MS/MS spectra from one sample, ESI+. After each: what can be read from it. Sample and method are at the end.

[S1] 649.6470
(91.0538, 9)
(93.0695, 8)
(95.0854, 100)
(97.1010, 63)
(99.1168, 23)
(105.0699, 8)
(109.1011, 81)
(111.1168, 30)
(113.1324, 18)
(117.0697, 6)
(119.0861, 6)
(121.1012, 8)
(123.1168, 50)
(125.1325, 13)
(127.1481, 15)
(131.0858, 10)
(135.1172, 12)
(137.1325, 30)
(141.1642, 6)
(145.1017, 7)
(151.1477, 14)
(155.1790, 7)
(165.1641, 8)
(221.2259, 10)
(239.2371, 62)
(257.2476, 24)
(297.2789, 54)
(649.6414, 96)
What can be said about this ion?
Formula candidates: C43H85O3+, score 0.88. Top candidate: [M+H]+ of C43H84O3. Assuming C43H85O3+: peaks explained: 297.2789 C19H37O2+, 257.2476 C16H33O2+, 239.2371 C16H31O+, 221.2259 C16H29+, 165.1641 C12H21+, 155.1790 C11H23+, 151.1477 C11H19+, 145.1017 C11H13+, 141.1642 C10H21+, 137.1325 C10H17+, 135.1172 C10H15+, 131.0858 C10H11+, 127.1481 C9H19+, 125.1325 C9H17+, 123.1168 C9H15+, 121.1012 C9H13+, 119.0861 C9H11+, 117.0697 C9H9+, 113.1324 C8H17+, 111.1168 C8H15+, 109.1011 C8H13+, 105.0699 C8H9+, 99.1168 C7H15+, 97.1010 C7H13+, 95.0854 C7H11+, 93.0695 C7H9+, 91.0538 C7H7+. RT = 4163 s

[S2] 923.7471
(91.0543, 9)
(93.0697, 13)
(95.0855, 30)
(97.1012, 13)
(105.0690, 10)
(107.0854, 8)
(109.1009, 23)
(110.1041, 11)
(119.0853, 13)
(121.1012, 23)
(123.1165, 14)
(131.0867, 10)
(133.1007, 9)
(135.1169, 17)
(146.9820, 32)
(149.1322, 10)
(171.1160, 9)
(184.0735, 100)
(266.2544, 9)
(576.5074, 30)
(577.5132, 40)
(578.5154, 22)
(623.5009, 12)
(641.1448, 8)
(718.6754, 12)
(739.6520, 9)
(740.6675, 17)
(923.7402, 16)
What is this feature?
Small ions: 149.1322 C11H17+, 135.1169 C10H15+, 133.1007 C10H13+, 123.1165 C9H15+, 121.1012 C9H13+, 119.0853 C9H11+, 109.1009 C8H13+, 107.0854 C8H11+, 97.1012 C7H13+, 95.0855 C7H11+, 93.0697 C7H9+, 91.0543 C7H7+. RT = 4165 s

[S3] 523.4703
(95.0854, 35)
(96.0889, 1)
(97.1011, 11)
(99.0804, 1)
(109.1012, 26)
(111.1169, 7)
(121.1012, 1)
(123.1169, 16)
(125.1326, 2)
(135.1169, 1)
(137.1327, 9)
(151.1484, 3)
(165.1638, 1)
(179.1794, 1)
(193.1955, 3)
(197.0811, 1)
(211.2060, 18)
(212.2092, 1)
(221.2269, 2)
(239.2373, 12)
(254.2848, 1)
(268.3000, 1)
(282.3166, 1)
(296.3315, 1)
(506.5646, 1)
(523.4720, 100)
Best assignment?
Ion formula probably C33H63O4+. RT = 4169 s.
Assigned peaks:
523.4720 C33H63O4+ precursor
239.2373 C16H31O+
221.2269 C16H29+
211.2060 C14H27O+
193.1955 C14H25+
151.1484 C11H19+
137.1327 C10H17+
125.1326 C9H17+
123.1169 C9H15+
111.1169 C8H15+
109.1012 C8H13+
97.1011 C7H13+
95.0854 C7H11+

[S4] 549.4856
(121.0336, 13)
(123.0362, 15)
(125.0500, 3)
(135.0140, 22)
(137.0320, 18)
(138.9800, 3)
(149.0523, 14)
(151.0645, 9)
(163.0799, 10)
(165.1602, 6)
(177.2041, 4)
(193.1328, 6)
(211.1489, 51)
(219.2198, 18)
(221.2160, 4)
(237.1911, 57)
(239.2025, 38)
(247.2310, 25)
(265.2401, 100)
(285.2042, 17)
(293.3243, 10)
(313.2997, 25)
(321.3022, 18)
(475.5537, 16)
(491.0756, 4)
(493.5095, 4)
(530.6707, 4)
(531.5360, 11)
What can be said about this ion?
The ion is C35H65O4+. A better scan would help confirm this. Much of the strong signal is not assigned to this ion. RT = 4175 s

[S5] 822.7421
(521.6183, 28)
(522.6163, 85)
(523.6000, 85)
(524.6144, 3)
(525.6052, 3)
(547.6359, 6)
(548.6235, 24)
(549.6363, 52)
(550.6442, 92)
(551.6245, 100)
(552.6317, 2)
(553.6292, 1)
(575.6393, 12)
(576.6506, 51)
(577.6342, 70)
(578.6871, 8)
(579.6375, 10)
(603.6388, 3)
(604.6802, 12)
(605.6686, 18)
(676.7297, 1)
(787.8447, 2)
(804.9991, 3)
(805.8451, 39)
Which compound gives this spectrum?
Ion formula probably C51H98NO6+. What was isolated is the M+2 isotope of that ion. RT = 4177 s

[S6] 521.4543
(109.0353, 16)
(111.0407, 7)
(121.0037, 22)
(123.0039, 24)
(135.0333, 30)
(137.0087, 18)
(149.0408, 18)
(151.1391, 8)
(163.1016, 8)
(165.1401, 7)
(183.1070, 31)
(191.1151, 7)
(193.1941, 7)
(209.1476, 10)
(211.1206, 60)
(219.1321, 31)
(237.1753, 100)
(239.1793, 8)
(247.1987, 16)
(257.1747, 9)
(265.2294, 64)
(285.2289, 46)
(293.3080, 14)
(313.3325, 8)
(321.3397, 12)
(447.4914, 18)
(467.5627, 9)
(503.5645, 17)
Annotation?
The ion is C33H61O4+. A better scan would help confirm this. Much of the strong signal is not assigned to this ion. RT = 4178 s

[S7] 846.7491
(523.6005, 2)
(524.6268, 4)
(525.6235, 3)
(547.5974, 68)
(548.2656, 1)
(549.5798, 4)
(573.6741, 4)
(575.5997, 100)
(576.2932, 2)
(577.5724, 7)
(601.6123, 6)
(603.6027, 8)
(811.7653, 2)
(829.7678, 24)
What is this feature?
Ion formula probably C53H100NO6+. RT = 4179 s

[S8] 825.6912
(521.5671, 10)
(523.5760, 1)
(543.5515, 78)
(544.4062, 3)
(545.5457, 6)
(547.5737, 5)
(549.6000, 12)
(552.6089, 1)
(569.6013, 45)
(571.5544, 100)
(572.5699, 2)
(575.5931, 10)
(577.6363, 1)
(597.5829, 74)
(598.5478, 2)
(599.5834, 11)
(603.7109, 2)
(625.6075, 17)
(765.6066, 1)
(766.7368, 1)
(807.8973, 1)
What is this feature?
The ion is C51H94NaO6+. A better scan would help confirm this. RT = 4180 s.
Assigned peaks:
597.5829 C38H77O4+
549.6000 C38H77O+
543.5515 C38H71O+
521.5671 C36H73O+

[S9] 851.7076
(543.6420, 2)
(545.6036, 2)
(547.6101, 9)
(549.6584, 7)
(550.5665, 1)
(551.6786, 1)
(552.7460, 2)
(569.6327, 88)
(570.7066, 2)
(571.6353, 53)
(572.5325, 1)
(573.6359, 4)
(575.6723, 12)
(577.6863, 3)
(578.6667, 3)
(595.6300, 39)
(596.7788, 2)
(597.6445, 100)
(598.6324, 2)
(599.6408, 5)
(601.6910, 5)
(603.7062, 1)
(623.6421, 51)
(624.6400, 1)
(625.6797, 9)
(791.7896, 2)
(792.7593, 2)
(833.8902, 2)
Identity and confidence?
The ion is C53H96NaO6+. A better scan would help confirm this. RT = 4189 s

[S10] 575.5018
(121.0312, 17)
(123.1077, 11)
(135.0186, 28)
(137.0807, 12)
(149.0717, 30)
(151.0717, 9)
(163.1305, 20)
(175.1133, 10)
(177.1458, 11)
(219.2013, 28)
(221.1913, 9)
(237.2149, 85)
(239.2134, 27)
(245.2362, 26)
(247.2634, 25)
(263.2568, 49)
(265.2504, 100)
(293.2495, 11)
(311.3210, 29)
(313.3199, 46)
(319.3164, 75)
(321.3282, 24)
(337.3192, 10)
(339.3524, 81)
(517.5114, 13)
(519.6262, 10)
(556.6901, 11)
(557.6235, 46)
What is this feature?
Ion formula probably C37H67O4+. A better scan would help confirm this. Much of the strong signal is not assigned to this ion. RT = 4190 s

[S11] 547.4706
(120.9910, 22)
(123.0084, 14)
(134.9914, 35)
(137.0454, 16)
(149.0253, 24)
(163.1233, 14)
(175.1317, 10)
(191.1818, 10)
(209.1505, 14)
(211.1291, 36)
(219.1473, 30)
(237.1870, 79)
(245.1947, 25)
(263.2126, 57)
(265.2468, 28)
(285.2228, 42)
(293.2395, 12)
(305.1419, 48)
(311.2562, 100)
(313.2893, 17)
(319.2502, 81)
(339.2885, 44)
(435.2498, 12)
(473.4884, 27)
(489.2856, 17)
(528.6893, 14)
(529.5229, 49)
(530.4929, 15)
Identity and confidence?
Ion formula probably C35H63O4+. Much of the strong signal is not assigned to this ion. RT = 4191 s

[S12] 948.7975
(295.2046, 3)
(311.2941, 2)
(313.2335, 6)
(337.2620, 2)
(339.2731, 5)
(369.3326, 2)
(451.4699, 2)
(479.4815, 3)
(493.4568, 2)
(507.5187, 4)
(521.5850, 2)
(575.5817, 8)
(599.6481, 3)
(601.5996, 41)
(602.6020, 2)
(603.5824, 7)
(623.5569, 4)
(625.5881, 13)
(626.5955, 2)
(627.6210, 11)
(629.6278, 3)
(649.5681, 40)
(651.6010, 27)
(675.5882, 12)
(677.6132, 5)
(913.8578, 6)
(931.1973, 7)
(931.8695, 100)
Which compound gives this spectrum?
Ion formula probably C61H106NO6+. RT = 4196 s

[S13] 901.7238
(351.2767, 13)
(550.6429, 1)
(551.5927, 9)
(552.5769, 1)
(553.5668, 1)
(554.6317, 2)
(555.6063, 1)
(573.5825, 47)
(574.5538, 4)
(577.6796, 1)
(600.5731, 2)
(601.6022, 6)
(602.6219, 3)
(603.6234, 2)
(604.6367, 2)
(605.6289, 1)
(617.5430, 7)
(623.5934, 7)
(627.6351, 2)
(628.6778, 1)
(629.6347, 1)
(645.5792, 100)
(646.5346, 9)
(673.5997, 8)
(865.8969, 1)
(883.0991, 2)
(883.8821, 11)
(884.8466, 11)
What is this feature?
Ion formula probably C57H98NaO6+. RT = 4209 s.
Assigned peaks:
645.5792 C40H78NaO4+

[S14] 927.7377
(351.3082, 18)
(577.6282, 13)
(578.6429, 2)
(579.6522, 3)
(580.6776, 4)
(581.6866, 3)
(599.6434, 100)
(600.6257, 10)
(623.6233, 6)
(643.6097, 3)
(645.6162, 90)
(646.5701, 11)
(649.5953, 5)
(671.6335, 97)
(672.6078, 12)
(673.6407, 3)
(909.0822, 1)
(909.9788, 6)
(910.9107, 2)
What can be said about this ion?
The ion is C59H100NaO6+. A better scan would help confirm this. RT = 4210 s.
Assigned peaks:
672.6078 C44H80O4+•
649.5953 C45H77O2+
646.5701 C45H74O2+•
577.6282 C40H81O+

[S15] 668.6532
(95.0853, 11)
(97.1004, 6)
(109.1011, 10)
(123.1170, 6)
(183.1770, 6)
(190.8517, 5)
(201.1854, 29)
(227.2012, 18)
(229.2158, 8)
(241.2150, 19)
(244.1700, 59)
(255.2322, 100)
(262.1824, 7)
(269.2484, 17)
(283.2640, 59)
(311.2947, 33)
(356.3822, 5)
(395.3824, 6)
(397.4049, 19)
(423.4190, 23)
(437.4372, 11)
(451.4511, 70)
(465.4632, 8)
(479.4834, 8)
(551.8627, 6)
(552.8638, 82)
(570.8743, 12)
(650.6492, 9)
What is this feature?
Tentatively 1-O-pentadecan-7-yl 12-O-pentadecan-8-yl dodecanedioate, CCCCCCCCC(CCCCCC)OC(=O)CCCCCCCCCCC(=O)OC(CCCCCCC)CCCCCCC or a related isomer (C42H82O4, [M+NH4]+). RT = 4211 s.
Assigned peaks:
479.4834 C32H63O2+
451.4511 C30H59O2+
437.4372 C29H57O2+
423.4190 C28H55O2+
397.4049 C26H53O2+
311.2947 C20H39O2+
283.2640 C18H35O2+
269.2484 C17H33O2+
255.2322 C16H31O2+
229.2158 C14H29O2+
227.2012 C14H27O2+
201.1854 C12H25O2+
123.1170 C9H15+
109.1011 C8H13+
97.1004 C7H13+
95.0853 C7H11+

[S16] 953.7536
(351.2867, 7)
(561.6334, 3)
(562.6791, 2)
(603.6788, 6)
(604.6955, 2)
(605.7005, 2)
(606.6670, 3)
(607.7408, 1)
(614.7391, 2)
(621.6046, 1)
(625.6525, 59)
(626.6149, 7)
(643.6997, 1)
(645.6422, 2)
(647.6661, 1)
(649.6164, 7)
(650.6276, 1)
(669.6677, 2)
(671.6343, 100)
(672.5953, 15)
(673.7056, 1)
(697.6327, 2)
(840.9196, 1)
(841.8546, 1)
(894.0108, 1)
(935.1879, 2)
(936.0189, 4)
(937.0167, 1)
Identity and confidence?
Ion formula probably C61H102NaO6+. RT = 4216 s.
Assigned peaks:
649.6164 C42H81O4+
625.6525 C41H85O3+
603.6788 C43H87+
351.2867 C20H40NaO3+

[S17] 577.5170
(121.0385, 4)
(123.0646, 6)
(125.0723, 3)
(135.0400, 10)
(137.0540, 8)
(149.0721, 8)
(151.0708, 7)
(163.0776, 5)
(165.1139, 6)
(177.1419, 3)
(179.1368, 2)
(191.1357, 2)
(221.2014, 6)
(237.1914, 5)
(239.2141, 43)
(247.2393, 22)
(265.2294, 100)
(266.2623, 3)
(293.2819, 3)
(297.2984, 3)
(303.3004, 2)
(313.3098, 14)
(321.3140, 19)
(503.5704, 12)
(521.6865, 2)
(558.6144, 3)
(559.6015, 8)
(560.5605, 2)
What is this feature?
The ion is C37H69O4+. A better scan would help confirm this. RT = 4219 s

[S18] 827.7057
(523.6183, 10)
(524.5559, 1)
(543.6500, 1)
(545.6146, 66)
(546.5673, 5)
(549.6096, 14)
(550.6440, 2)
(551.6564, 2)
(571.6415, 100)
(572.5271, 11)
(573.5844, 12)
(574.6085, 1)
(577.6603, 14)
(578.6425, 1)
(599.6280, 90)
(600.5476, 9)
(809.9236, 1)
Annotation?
The ion is C51H96NaO6+. A better scan would help confirm this. RT = 4220 s

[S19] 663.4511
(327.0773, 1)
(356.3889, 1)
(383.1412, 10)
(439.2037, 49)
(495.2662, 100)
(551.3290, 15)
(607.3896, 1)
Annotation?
Likely Tris(2,4-di-tert-butylphenyl)phosphate, CC(C)(C)c1ccc(OP(=O)(Oc2ccc(C(C)(C)C)cc2C(C)(C)C)Oc2ccc(C(C)(C)C)cc2C(C)(C)C)c(C(C)(C)C)c1 or a close isomer (C42H63O4P, [M+H]+). Likely class: Organic phosphoric acids and derivatives. RT = 4221 s.
Assigned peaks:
551.3290 C34H48O4P+
495.2662 C30H40O4P+
439.2037 C26H32O4P+
383.1412 C22H24O4P+
Chance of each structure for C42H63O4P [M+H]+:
Tris(2,4-di-tert-butylphenyl)phosphate, CC(C)(C)c1ccc(OP(=O)(Oc2ccc(C(C)(C)C)cc2C(C)(C)C)Oc2ccc(C(C)(C)C)cc2C(C)(C)C)c(C(C)(C)C)c1 (43%)
tris(3,5-ditert-butylphenyl) phosphate, CC(C)(C)c1cc(OP(=O)(Oc2cc(C(C)(C)C)cc(C(C)(C)C)c2)Oc2cc(C(C)(C)C)cc(C(C)(C)C)c2)cc(C(C)(C)C)c1 (3%)
other (54%)

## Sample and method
Species: Homo sapiens
Instrument: LTQ Orbitrap Velos
Sample: treatment: MERS-CoV delta16 mutant infection; method: lipidomics, positive mode; time: 12 hours; material: Calu-3 2B4 cells
Project: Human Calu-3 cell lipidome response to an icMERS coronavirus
